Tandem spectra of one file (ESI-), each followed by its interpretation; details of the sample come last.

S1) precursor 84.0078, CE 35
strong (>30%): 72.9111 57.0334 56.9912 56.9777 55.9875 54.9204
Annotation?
Reads as inorganic or metal-containing ion. RT = 14.8 min

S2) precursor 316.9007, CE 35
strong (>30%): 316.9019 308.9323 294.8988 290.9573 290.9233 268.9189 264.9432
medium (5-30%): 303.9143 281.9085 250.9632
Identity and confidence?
Reads as inorganic or metal-containing ion. RT = 20.6 min

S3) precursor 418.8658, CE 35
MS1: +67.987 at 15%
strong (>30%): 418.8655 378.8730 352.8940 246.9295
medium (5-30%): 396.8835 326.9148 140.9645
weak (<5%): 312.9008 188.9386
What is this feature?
Reads as inorganic or metal-containing ion. RT = 25.0 min

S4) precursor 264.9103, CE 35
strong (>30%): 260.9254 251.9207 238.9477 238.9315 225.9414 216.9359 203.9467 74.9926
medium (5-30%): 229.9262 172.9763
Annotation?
Reads as inorganic or metal-containing ion. RT = 20.1 min

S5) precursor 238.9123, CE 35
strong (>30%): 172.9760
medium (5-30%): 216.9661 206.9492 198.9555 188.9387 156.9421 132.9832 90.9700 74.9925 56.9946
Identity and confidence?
Reads as inorganic or metal-containing ion. RT = 24.6 min

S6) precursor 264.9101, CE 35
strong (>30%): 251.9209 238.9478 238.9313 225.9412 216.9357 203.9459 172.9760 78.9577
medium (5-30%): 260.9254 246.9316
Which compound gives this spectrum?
Reads as inorganic or metal-containing ion. RT = 16.7 min

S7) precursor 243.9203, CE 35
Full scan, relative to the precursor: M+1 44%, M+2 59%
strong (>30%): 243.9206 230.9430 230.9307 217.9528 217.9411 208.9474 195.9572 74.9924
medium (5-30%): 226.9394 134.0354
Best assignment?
Reads as inorganic or metal-containing ion. RT = 22.7 min

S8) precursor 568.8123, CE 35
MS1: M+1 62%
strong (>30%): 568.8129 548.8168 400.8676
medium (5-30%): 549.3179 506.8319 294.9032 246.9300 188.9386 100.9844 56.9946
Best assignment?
Reads as inorganic or metal-containing ion. RT = 25.0 min

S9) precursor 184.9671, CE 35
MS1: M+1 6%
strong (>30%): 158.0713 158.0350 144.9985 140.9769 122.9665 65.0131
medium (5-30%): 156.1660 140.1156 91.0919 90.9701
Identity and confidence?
Losses from the precursor: CO2 to 140.9769. Formula: undetermined. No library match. RT = 24.8 min

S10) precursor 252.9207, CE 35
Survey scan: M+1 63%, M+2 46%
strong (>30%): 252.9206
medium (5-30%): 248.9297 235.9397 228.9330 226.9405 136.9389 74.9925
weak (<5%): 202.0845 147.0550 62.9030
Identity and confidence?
Reads as inorganic or metal-containing ion. RT = 17.6 min

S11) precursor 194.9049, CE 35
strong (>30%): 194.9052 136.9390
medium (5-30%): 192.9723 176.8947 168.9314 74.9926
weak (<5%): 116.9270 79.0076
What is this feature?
Reads as inorganic or metal-containing ion. The spectrum may be mixed. RT = 16.9 min

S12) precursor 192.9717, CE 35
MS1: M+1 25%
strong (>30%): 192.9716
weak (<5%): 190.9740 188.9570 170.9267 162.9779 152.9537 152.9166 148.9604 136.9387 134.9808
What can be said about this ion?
Reads as inorganic or metal-containing ion. RT = 16.9 min

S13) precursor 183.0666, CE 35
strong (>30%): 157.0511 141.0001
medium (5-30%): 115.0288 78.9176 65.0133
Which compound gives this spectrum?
Ion formula probably C9H11O4-. A better scan would help confirm this. Much of the strong signal is not assigned to this ion. RT = 18.1 min

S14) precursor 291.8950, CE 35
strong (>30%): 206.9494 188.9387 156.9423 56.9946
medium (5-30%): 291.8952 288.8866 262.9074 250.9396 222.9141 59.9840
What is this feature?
Reads as inorganic or metal-containing ion. RT = 24.9 min

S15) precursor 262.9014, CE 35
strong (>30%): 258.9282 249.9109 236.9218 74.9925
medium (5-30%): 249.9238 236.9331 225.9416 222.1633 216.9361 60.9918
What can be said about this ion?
Reads as inorganic or metal-containing ion. RT = 22.9 min

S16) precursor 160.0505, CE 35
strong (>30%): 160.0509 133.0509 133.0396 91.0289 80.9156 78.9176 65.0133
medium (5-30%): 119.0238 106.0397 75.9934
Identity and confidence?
Losses from the precursor: HCN to 133.0396. Formula: undetermined. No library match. The spectrum may be mixed. RT = 16.6 min

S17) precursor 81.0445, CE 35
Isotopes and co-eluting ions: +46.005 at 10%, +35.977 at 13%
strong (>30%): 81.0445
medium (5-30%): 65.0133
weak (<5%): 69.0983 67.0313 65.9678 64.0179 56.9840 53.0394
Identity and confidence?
Losses from the precursor: NH3 to 64.0179. Low-mass fragments fit 53.0394 C4H5-. Formula: undetermined. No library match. RT = 19.1 min

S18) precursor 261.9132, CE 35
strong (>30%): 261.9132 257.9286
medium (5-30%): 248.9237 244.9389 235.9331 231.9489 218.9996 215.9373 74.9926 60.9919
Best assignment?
Reads as inorganic or metal-containing ion. RT = 23.3 min

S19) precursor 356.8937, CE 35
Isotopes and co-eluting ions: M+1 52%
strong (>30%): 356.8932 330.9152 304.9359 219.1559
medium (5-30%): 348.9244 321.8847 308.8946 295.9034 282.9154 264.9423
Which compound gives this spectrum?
Reads as inorganic or metal-containing ion. RT = 16.8 min

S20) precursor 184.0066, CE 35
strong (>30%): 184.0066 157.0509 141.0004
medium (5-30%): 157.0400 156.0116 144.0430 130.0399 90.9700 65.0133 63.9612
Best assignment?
Losses from the precursor: HNCO to 141.0004. Formula: undetermined. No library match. The spectrum may be mixed. RT = 24.3 min

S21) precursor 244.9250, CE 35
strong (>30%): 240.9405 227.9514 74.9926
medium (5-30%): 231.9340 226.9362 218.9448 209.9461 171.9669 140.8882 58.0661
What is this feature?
Reads as inorganic or metal-containing ion. RT = 18.3 min

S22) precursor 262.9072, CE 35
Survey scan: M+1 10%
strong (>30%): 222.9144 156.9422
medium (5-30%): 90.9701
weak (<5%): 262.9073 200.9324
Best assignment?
Reads as inorganic or metal-containing ion. RT = 24.8 min

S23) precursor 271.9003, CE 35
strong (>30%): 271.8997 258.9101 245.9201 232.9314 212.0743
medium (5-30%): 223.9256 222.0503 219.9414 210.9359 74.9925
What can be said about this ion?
Reads as inorganic or metal-containing ion. RT = 22.2 min

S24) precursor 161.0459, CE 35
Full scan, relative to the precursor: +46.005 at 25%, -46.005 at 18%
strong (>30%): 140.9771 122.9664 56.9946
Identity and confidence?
Ion formula probably C6H9O5-. This ion alone may not settle the call. Much of the strong signal is not assigned to this ion. RT = 24.7 min

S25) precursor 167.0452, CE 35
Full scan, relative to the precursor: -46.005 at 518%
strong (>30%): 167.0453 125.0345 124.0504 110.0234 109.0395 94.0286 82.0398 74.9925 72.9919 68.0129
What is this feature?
Losses from the precursor: C2H2O to 125.0345. Formula: undetermined. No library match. RT = 24.0 min

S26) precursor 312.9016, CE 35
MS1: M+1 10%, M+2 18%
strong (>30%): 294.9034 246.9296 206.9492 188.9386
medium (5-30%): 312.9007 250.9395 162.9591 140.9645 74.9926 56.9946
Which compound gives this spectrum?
Reads as inorganic or metal-containing ion. RT = 24.7 min

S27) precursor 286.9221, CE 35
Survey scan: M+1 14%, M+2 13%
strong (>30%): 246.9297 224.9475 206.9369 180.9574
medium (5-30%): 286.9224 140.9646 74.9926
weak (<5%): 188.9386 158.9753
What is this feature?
Reads as inorganic or metal-containing ion. RT = 24.8 min

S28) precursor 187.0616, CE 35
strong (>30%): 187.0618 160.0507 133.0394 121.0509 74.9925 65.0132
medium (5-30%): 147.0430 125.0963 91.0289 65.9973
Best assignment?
Losses from the precursor: HCN to 160.0507. Formula: undetermined. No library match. RT = 20.0 min

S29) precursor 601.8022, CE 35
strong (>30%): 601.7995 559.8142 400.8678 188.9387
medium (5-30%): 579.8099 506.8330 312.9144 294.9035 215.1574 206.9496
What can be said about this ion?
Reads as inorganic or metal-containing ion. RT = 25.0 min

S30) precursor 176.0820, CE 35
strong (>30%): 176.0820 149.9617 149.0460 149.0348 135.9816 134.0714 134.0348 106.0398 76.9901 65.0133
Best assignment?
Losses from the precursor: C2H2O to 134.0714, C3H6 to 134.0348. Formula: undetermined. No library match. The spectrum may be mixed. RT = 21.7 min

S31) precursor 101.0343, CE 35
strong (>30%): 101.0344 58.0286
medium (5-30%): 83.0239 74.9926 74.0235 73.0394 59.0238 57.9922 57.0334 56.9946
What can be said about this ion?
Losses from the precursor: HNCO to 58.0286. Formula: undetermined. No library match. The spectrum may be mixed. RT = 24.1 min

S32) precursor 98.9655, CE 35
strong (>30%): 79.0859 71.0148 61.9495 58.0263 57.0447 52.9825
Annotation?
Reads as inorganic or metal-containing ion. A better scan would help confirm this. RT = 19.1 min

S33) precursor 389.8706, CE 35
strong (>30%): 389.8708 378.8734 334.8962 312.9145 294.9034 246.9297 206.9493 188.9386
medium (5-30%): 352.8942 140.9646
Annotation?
Reads as inorganic or metal-containing ion. RT = 25.0 min

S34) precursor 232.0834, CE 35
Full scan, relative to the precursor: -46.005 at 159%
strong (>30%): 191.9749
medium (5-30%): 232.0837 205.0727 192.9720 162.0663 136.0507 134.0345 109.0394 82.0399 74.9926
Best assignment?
The ion is C10H10N5O2-. This ion alone may not settle the call. Much of the strong signal is not assigned to this ion. RT = 22.9 min

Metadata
Instrument: Q Exactive
Sample metadata: run type: pooled QC; method: HILIC negative mode DDA; material: Marine particulate matter; chromatography: HILIC; SeQuant ZIC- pHILIC (150 x 2.1mm,5um)
Dataset: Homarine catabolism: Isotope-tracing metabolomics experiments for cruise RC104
